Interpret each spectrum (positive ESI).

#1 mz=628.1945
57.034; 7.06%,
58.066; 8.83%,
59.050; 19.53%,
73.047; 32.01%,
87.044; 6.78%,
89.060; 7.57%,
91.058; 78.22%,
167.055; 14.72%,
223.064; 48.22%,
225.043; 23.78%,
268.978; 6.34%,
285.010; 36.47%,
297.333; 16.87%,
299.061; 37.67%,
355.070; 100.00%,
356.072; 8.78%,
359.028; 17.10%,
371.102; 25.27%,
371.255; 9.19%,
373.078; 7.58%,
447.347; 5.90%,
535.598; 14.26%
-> Reads as siloxane background ion. Confidence 0.95. Elutes at 7.2 min.

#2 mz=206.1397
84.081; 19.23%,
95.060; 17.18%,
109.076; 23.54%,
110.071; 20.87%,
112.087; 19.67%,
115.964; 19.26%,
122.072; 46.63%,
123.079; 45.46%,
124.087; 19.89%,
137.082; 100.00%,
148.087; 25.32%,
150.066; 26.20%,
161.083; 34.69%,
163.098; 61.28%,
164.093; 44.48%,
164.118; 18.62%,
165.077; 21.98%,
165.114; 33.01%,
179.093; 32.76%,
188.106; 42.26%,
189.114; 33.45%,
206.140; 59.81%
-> Best ion formula, uncertain: C10H16N5+. Confidence 0.68. Elutes at 7.2 min.
Assigned peaks: 206.140 = precursor | 189.114 = C10H13N4+ loss of NH3 | 188.106 = C10H12N4+• | 165.114 = C8H13N4+ loss of C2H3N | 164.118 = C9H14N3+ loss of CH2N2 | 164.093 = C7H10N5+ loss of C3H6 | 163.098 = C8H11N4+ loss of C2H5N | 161.083 = C8H9N4+ loss of C2H7N | 148.087 = C8H10N3+ loss of C2H6N2 | 137.082 = C6H9N4+ loss of C4H7N | 124.087 = C6H10N3+ loss of C4H6N2 | 123.079 = C6H9N3+• | 122.072 = C6H8N3+ loss of C4H8N2 | 112.087 = C5H10N3+ loss of C5H6N2 | 110.071 = C5H8N3+ loss of C5H8N2 | 109.076 = C6H9N2+ loss of C4H7N3 | 95.060 = C5H7N2+ loss of C5H9N3 | 84.081 = C5H10N+ loss of C5H6N4

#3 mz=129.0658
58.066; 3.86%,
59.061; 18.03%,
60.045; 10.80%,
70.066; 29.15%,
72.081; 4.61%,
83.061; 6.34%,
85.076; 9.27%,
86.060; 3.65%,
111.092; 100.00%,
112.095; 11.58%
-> Best ion formula, uncertain: C5H9N2O2+. Some main peaks are unassigned, so the spectrum may be mixed. Elutes at 7.2 min.

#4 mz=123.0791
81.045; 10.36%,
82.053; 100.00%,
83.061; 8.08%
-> Fragments with one fitting formula: 83.061 C4H7N2+, 81.045 C4H5N2+. Formula: undetermined. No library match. Elutes at 7.2 min.

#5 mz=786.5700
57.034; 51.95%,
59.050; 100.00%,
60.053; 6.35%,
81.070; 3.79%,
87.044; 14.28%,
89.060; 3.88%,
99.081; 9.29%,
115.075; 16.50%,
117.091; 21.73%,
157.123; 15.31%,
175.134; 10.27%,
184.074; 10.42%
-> Fragments with one fitting formula: 87.044 C4H7O2+, 59.050 C3H7O+, 57.034 C3H5O+. Formula: undetermined. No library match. Elutes at 7.2 min.

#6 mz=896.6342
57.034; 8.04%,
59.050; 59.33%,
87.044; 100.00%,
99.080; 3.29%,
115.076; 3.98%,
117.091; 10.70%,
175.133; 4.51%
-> Fragments with one fitting formula: 87.044 C4H7O2+, 59.050 C3H7O+, 57.034 C3H5O+. Formula: undetermined. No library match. Elutes at 7.3 min.

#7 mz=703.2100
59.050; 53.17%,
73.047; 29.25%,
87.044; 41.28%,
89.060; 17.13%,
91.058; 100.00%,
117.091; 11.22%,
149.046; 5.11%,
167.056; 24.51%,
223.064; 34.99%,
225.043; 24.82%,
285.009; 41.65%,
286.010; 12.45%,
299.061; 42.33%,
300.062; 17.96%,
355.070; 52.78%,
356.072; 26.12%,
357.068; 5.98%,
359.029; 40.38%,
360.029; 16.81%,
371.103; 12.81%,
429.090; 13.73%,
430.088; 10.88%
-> Reads as siloxane background ion. Confidence 0.95. Elutes at 7.3 min.

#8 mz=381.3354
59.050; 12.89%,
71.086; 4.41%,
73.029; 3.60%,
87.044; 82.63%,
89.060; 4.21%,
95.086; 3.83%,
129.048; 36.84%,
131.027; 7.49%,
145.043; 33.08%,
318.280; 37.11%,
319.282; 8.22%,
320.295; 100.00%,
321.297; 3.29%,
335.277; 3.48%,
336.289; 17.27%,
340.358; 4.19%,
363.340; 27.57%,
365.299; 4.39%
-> Fragments with one fitting formula: 87.044 C4H7O2+, 59.050 C3H7O+. Formula: undetermined. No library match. Elutes at 7.3 min.

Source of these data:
Organism or sample type: Homo sapiens
Mass spectrometer: Q Exactive
Run type: standard
Material: standard mix of compounds
Method: C18 positive ESI, Q Exactive
Project: Amerindians UrbanizationGradient
Keywords: feces, urine, skin, urban
MassIVE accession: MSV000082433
